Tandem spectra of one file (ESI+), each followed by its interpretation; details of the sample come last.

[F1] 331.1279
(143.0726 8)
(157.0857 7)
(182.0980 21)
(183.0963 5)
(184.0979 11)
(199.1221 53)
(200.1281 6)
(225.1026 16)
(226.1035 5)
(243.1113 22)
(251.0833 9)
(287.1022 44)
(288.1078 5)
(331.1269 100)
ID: Best ion formula, uncertain: C17H19N2O5+. This ion alone may not settle the call. Confidence 0.68. Elutes at 3.8 min.
Assigned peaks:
  143.0726 = C10H9N+•
  157.0857 = C8H13O3+
  184.0979 = C12H12N2+•
  199.1221 = C13H15N2+
  225.1026 = C14H13N2O+
  243.1113 = C14H15N2O2+ (loss of C3H4O3)
  287.1022 = C15H15N2O4+ (loss of C2H4O)
  331.1269 = precursor

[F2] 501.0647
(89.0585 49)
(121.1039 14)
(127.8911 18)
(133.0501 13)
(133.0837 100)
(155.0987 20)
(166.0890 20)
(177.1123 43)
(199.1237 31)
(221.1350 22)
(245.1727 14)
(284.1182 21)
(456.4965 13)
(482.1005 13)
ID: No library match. No confident formula. By mass alone: 89.0585 C4H9O2+. Elutes at 4.1 min.

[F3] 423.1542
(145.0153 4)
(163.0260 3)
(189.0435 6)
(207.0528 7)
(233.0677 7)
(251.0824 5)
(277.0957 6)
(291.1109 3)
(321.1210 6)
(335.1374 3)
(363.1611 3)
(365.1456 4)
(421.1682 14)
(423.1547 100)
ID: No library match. No confident formula. Losses from the precursor: C5H8O4 to 291.1109, C6H10O4 to 277.0957. Elutes at 2.7 min.

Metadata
Organism: Homo sapiens
Acquired on: maXis
Preparation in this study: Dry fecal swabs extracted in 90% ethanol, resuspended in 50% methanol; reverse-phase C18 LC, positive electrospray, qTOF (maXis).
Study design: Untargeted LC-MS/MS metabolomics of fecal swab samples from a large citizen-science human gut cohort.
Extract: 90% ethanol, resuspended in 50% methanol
Clinical group: unhealthy (not otherwise specified)
Material: feces
Title: AmericanGut3K dataset
Accession: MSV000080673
